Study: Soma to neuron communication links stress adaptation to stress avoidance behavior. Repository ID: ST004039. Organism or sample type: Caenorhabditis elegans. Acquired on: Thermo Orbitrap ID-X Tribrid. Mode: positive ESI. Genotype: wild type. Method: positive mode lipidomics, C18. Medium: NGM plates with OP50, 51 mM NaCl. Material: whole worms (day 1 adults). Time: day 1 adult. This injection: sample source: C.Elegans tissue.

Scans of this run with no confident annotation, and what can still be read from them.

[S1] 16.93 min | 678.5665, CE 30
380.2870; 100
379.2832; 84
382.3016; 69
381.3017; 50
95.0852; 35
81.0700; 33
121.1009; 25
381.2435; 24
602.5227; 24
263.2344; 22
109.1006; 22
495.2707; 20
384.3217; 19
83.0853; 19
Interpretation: Best ion formula, uncertain: C41H76NO6+.

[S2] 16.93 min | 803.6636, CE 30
184.0731; 100 C5H15NO4P+
634.6109; 84 C41H80NO3+
170.0574; 65 C4H13NO4P+
616.6035; 57
408.3850; 14
250.2539; 7
185.0757; 7
617.5984; 7
586.5912; 6 C40H76NO+
635.6176; 5
353.7347; 5
393.4250; 5
Interpretation: Best ion formula, uncertain: C45H92N2O7P+. (p = 0.62)

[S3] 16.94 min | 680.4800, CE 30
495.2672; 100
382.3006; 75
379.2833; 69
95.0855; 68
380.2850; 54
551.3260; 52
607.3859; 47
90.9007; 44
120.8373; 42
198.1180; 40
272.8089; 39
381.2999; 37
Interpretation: Best ion formula, uncertain: C42H67NO4P+. A better scan would help confirm this. The spectrum may be mixed.

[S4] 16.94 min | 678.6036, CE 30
379.2833; 100 C23H39O4+
381.2999; 66 C23H41O4+
601.5203; 28
95.0850; 22 C7H11+
383.3146; 21 C23H43O4+
81.0696; 21 C6H9+
109.1010; 16 C8H13+
263.2366; 14 C18H31O+
123.1173; 11 C9H15+
83.0859; 10 C6H11+
163.1478; 10 C12H19+
380.2853; 9
121.1013; 9 C9H13+
97.1013; 9 C7H13+
Interpretation: Best ion formula, uncertain: C42H80NO5+. The spectrum may be mixed.

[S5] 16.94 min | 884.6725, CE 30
339.2885; 100 C21H39O3+
392.2943; 20 C27H38NO+
307.3005; 15
339.3357; 10
97.1009; 9 C7H13+
294.3176; 8
121.1009; 7 C9H13+
95.0856; 7 C7H11+
109.1015; 7 C8H13+
316.3748; 6
349.9555; 6
249.3128; 6
Interpretation: Best ion formula, uncertain: C50H95NO9P+. (p = 0.71)

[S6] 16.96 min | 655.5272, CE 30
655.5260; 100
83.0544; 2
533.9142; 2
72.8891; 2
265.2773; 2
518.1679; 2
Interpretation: Ion formula C40H72NaO5+; adduct and structure open. Another ion of the same compound would help confirm this.

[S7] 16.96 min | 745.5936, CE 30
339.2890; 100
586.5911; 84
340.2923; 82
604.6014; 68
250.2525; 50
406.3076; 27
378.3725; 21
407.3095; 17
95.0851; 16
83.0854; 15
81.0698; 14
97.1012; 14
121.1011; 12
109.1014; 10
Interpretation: Best ion formula, uncertain: C42H83NO7P+. What was isolated is the M+1 isotope of that ion. (p = 0.85)

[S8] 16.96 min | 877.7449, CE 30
652.6207; 100 C41H82NO4+
268.2640; 40
634.6133; 16
670.6347; 16 C41H84NO5+
250.2529; 15 C17H32N+
184.0730; 12 C9H12O4+•
384.3815; 11
630.9724; 11
243.8389; 10
286.2740; 10 C17H36NO2+
241.1368; 10
415.9088; 10
Interpretation: Probably HexCer 43:0;O4, C49H97NO10, as [M+NH4]+. (p = 0.80)

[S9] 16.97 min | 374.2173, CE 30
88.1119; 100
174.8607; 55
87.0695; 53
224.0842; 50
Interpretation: Best ion formula, uncertain: C18H32NO7+. A better scan would help confirm this. Some main peaks are unassigned, so the spectrum may be mixed. The spectrum may be mixed.

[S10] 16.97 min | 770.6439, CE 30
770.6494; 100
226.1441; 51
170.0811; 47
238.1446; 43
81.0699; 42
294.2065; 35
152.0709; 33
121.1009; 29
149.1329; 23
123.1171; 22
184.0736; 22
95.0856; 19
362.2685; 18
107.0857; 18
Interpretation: Low-mass fragments fit 170.0811 C8H12NO3+, 121.1009 C9H13+, 107.0857 C8H11+, 95.0856 C7H11+, 81.0699 C6H9+.

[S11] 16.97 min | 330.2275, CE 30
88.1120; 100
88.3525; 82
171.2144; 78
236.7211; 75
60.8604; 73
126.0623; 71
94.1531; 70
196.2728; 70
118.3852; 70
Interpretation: Best ion formula, uncertain: C17H32NO5+. Some main peaks are unassigned, so the spectrum may be mixed. The spectrum may be mixed.

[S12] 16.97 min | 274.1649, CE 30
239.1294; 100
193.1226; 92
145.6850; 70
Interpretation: Ion formula C13H24NO5+; adduct and structure open. A better scan would help confirm this. The spectrum may be mixed.

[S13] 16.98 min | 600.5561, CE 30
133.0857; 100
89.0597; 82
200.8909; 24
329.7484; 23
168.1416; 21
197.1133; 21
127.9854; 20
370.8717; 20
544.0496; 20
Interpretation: Best ion formula, uncertain: C36H74NO5+. (p = 0.58)

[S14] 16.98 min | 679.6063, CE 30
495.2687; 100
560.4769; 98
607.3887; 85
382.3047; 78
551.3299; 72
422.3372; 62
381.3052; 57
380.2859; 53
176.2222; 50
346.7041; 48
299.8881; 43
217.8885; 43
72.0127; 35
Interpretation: Best ion formula, uncertain: C42H80NO5+. What was isolated is the M+1 isotope of that ion. The spectrum may be mixed.

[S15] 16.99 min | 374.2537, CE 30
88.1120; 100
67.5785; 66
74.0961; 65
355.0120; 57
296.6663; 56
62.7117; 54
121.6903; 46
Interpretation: Best ion formula, uncertain: C19H36NO6+. A better scan would help confirm this. Some main peaks are unassigned, so the spectrum may be mixed. The spectrum may be mixed.

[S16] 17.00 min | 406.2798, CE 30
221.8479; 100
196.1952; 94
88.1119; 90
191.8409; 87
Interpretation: Best ion formula, uncertain: C20H40NO7+. A better scan would help confirm this. Some main peaks are unassigned, so the spectrum may be mixed. The spectrum may be mixed.

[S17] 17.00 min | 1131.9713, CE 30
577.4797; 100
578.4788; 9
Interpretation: Best ion formula, uncertain: C68H132NaO10+. Another ion of the same compound would help confirm this. Some main peaks are unassigned, so the spectrum may be mixed.

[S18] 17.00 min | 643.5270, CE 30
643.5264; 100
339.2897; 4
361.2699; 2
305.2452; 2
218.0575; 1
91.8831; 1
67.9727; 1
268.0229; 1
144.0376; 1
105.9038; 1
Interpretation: Ion formula C39H72NaO5+; adduct and structure open.

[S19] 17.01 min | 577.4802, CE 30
577.4824; 100 precursor
95.0852; 26 C7H11+
81.0696; 20 C6H9+
83.0853; 16 C6H11+
109.1006; 16 C8H13+
71.0853; 14 C5H11+
97.1009; 14 C7H13+
69.0698; 11 C5H9+
123.1166; 9 C9H15+
135.1162; 7 C10H15+
121.1014; 7 C9H13+
67.0542; 7 C5H7+
307.3003; 6
137.1325; 5 C10H17+
Interpretation: Best ion formula, uncertain: C36H65O5+.

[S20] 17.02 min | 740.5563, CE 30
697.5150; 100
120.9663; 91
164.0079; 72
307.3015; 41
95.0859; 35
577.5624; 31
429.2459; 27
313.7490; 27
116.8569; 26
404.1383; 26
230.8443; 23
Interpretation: Ion formula C40H80NNaO7P+; adduct and structure open. Another ion of the same compound would help confirm this.

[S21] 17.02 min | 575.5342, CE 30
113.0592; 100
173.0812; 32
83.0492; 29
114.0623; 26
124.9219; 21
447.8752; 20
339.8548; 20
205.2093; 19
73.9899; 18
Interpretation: Low-mass fragments fit 113.0592 C6H9O2+, 83.0492 C5H7O+.

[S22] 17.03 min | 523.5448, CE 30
95.0851; 100 C7H11+
97.1011; 84 C7H13+
109.1011; 82 C8H13+
123.1169; 47 C9H15+
111.1166; 46 C8H15+
83.0854; 45 C6H11+
85.1008; 45 C6H13+
132.1073; 39
350.0717; 39
68.8898; 37
400.8441; 34
Interpretation: Best ion formula, uncertain: C35H71O2+. A better scan would help confirm this. (p = 0.89)

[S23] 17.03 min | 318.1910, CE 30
99.0440; 100 C5H7O2+
101.0596; 68 C5H9O2+
115.0751; 53 C6H11O2+
274.7249; 51
97.0645; 48 C6H9O+
131.1420; 48 C8H19O+
96.1167; 46
278.7517; 43
132.1202; 42
87.9956; 39
Interpretation: Ion formula C15H28NO6+; adduct and structure open. A better scan would help confirm this. (p = 0.96)

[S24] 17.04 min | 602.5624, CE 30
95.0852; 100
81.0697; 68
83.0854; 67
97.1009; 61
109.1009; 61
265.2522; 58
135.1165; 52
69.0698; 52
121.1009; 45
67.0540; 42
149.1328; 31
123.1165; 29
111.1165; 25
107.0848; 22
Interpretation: Formula candidates: C36H77NO3P+ (93% of fragment height). Low-mass fragments fit 135.1165 C10H15+, 123.1165 C9H15+, 121.1009 C9H13+, 111.1165 C8H15+, 109.1009 C8H13+, 97.1009 C7H13+, 95.0852 C7H11+, 83.0854 C6H11+, 81.0697 C6H9+, 69.0698 C5H9+, 67.0540 C5H7+.

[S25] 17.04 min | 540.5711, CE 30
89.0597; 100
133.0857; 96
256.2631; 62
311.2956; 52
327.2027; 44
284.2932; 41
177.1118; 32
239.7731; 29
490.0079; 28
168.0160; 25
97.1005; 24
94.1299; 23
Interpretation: Best ion formula, uncertain: C35H74NO2+. Another ion of the same compound would help confirm this. The spectrum may be mixed.

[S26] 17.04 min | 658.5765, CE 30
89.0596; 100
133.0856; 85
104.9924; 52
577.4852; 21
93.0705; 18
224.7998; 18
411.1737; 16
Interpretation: Low-mass fragments fit 133.0856 C6H13O3+, 89.0596 C4H9O2+. Possible markers: 133.0856 (polyethylene glycol unit), 89.0596 (polyethylene glycol unit).

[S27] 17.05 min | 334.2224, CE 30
97.0646; 100 C6H9O+
115.0755; 89 C6H11O2+
101.0593; 48 C5H9O2+
248.9208; 45
289.0219; 45
188.9365; 44
101.0071; 43
Interpretation: Best ion formula, uncertain: C16H32NO6+. (p = 0.51) The spectrum may be mixed.

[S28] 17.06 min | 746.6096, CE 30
197.0805; 100 C10H13O4+ from *Cc1c(C)c(O)c(OC)c(OC)c1O
81.0695; 11 C6H9+
95.0853; 9 C7H11+
605.5763; 9
149.1327; 7 C11H17+
109.1012; 6 C8H13+
121.1011; 6 C9H13+
123.1166; 4 C9H15+ from *C=C(C)CCC=C(C)C
163.1479; 4 C12H19+
107.0858; 4 C8H11+
340.2921; 4
135.1169; 4
89.0593; 4
97.1008; 3
Interpretation: [M+NH4]+ of C49H76O4, probably ubiquinol-8, COc1c(O)c(C)c(CC=C(C)CCC=C(C)CCC=C(C)CCC=C(C)CCC=C(C)CCC=C(C)CCC=C(C)CCC=C(C)C)c(O)c1OC. (p = 0.71).
Candidates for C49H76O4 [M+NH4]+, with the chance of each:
  ubiquinol-8, COc1c(O)c(C)c(CC=C(C)CCC=C(C)CCC=C(C)CCC=C(C)CCC=C(C)CCC=C(C)CCC=C(C)CCC=C(C)C)c(O)c1OC 0.71
  none of these 0.29

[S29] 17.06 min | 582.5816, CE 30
564.5709; 100 C37H74NO2+ (H2O lost)
242.2460; 19
224.2380; 11
340.3572; 11 C22H46NO+
270.2796; 8
256.2630; 7 C16H34NO+
95.0854; 5 C7H11+
546.5596; 5 C37H72NO+ (2 H2O lost)
260.2589; 5
565.5768; 5
252.2678; 4 C17H34N+
393.8298; 3
Interpretation: A weak lead: Cer 37:0;O2, C37H75NO3, [M+H]+. (p = 0.68)
